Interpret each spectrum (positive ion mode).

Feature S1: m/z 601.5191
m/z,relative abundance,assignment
93.070,25.05,C7H9+
95.086,99.22,C7H11+
97.101,31.01,C7H13+
107.086,24.55,C8H11+
109.101,66.80,C8H13+
121.101,46.85,C9H13+
123.117,35.62,C9H15+
135.117,46.85,C10H15+
137.133,17.22,C10H17+
149.133,25.44,C11H17+
163.148,15.36,C12H19+
263.237,20.32,C18H31O+
265.252,26.93,C18H33O+
601.519,100.00,precursor
Likely formula C39H70O5 ([M+H-H2O]+, ion C39H69O4+). RT 52.4 min.

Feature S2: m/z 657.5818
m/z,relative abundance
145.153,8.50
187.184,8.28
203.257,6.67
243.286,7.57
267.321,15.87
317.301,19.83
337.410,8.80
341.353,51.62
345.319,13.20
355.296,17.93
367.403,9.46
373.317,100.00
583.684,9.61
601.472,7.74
Ion formula C43H77O4+; adduct and structure open. A better scan would help confirm this. RT 52.4 min.

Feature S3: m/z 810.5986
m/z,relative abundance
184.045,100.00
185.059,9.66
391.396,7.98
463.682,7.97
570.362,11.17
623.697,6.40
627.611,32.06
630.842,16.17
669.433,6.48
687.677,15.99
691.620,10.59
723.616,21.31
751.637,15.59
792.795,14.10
Best ion formula, uncertain: C46H85NO8P+. RT 52.8 min.

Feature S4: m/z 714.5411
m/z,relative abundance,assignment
146.982,22.46,C2H5NaO4P+
184.073,12.84,
509.492,38.53,C33H65O3+
531.474,11.07,C33H64NaO3+
655.467,100.00,C35H69NaO7P+ loss of C3H9N
714.540,29.05,precursor
Probably PC O-30:0, C38H78NO7P, as [M+Na]+. RT 52.8 min.

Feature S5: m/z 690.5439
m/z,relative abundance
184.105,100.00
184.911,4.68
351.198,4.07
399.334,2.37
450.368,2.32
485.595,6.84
Best ion formula, uncertain: C38H77NO7P+. A better scan would help confirm this. Much of the strong signal is not assigned to this ion. RT 52.9 min.

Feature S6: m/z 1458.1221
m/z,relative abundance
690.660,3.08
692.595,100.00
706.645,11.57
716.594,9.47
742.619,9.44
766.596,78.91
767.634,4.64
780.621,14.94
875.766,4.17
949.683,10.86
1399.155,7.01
Best ion formula, uncertain: C80H160N2NaO14P2+. Another ion of the same compound would help confirm this. Much of the strong signal is not assigned to this ion. RT 53.0 min.

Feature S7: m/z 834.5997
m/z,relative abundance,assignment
184.098,100.00,C9H14NO3+
415.254,2.40,
548.646,3.97,
650.498,2.69,
651.659,43.61,
654.861,9.33,
672.734,10.97,
689.624,2.57,
735.747,4.50,
747.354,9.09,
774.748,10.63,
775.564,22.33,C46H80O7P+ loss of C2H5NO
804.219,6.59,
816.801,6.25,
A weak lead: PC 40:6, C48H84NO8P, [M+H]+. A better scan would help confirm this. RT 53.1 min.

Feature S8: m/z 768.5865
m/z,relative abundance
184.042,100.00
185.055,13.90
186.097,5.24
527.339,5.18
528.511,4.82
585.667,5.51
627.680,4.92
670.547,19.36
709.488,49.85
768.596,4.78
Best ion formula, uncertain: C44H83NO7P+. A better scan would help confirm this. RT 53.1 min.

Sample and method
Organism: Homo sapiens
Acquired on: LTQ Orbitrap Velos
This injection: material: cultured lung cells, lipid extract; extract: MPLEx chloroform/methanol, organic phase (lipids); time: 48 h; treatment: mock infection; method: lipidomics LC-MS/MS, positive mode, C18 column, LTQ Orbitrap Velos; strain: Calu-3
Project: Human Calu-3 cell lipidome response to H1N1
